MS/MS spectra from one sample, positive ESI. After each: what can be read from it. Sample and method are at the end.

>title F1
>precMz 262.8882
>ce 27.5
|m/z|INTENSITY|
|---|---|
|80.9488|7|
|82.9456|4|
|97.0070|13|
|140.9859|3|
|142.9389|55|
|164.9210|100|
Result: Likely inorganic or metal-containing ion. Estimated probability 0.80. The spectrum may be mixed. Eluted at 1.2 min.

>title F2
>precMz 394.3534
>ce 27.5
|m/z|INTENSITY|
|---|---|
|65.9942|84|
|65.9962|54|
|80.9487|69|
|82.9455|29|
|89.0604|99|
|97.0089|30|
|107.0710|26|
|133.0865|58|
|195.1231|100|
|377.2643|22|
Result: Likely formula C21H44O5 ([M+NH4]+, ion C21H48NO5+). Likely class: Organooxygen compounds. This scan alone may not settle the call. Estimated probability 0.91. Eluted at 1.2 min.
Assigned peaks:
m/z 195.1231 C8H19O5+ loss of C13H29N
m/z 107.0710 C4H11O3+
Chance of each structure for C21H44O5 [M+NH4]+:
2-[2-[2-(2-tridecoxyethoxy)ethoxy]ethoxy]ethanol, CCCCCCCCCCCCCOCCOCCOCCOCCO, p=0.12
2-[2-[2-(2-tridecan-7-yloxyethoxy)ethoxy]ethoxy]ethanol, CCCCCCC(CCCCCC)OCCOCCOCCOCCO, p=0.06
CCCCCCCCCCCC(C)OCCOCCOCCOCCO (in silico), p=0.04
other, p=0.78

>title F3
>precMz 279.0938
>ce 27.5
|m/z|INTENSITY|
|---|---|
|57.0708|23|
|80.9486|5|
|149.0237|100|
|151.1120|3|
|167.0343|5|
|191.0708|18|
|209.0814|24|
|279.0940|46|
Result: Tentative composition C18H16OP+. The call may need more than this one scan. Some main peaks are unassigned, so the spectrum may be mixed. The spectrum may be mixed. Eluted at 1.2 min.

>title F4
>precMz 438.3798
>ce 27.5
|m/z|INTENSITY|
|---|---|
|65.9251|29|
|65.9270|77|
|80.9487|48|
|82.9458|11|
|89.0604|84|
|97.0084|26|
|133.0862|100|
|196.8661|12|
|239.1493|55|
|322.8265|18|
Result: Likely formula C23H48O6 ([M+NH4]+, ion C23H52NO6+). Likely class: Organooxygen compounds. This scan alone may not settle the call. Estimated probability 0.88. Eluted at 1.2 min.
Assigned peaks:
m/z 239.1493 C10H23O6+ loss of C13H29N
Chance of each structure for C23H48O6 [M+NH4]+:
2-[2-[2-[2-(2-tridecoxyethoxy)ethoxy]ethoxy]ethoxy]ethanol, CCCCCCCCCCCCCOCCOCCOCCOCCOCCO, p=0.25
CCCCCCCCCCCC(C)OCCOCCOCCOCCOCCO (in silico), p=0.04
other, p=0.71

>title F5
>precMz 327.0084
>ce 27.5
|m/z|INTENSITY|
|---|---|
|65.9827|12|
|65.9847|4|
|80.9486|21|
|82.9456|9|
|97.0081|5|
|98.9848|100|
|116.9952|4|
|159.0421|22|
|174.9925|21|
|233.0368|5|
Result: Tentative composition C9H19Cl3O4P+. The spectrum may be mixed. Eluted at 1.2 min.

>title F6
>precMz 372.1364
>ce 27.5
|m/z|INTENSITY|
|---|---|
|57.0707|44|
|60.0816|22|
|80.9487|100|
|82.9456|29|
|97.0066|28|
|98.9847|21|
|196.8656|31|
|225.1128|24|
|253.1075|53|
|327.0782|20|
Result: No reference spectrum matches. Formula: undetermined. The spectrum may be mixed. Eluted at 1.2 min.

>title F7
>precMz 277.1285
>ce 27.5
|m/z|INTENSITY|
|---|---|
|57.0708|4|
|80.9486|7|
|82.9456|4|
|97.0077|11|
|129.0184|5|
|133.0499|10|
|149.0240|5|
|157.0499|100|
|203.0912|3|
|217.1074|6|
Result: Likely Triethyl citrate, CCOC(=O)CC(O)(CC(=O)OCC)C(=O)OCC (C12H20O7, [M+H]+). Likely class: Carboxylic acids and derivatives. Estimated probability 0.86. Eluted at 1.2 min.
Assigned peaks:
m/z 217.1074 C10H17O5+ loss of C2H4O2
m/z 157.0499 C7H9O4+ loss of C5H12O3
m/z 149.0240 C8H5O3+ loss of C4H16O4
m/z 133.0499 C5H9O4+ loss of C7H12O3
m/z 129.0184 C5H5O4+ loss of C7H16O3
Chance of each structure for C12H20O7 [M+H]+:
Triethyl citrate, CCOC(=O)CC(O)(CC(=O)OCC)C(=O)OCC, p=0.86
other, p=0.14

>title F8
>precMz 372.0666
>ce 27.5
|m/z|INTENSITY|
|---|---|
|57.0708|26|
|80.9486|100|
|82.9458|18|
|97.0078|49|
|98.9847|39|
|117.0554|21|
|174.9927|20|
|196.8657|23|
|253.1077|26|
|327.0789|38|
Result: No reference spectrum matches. Formula: undetermined. Fragments with one fitting formula: 117.0554 C5H9O3+. The spectrum may be mixed. Eluted at 1.2 min.

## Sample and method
Organism: Homo sapiens
Acquired on: Thermo Q Exactive Orbitrap
Study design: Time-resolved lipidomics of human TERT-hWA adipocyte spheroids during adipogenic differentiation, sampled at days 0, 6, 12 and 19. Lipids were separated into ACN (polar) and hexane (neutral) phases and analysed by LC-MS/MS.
Extract: hexane phase
Method: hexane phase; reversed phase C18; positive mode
Material: Adipocyte spheroids
Treatment: adipogenic differentiation cocktail
Strain: TERT-hWA
Time: day 6
Project: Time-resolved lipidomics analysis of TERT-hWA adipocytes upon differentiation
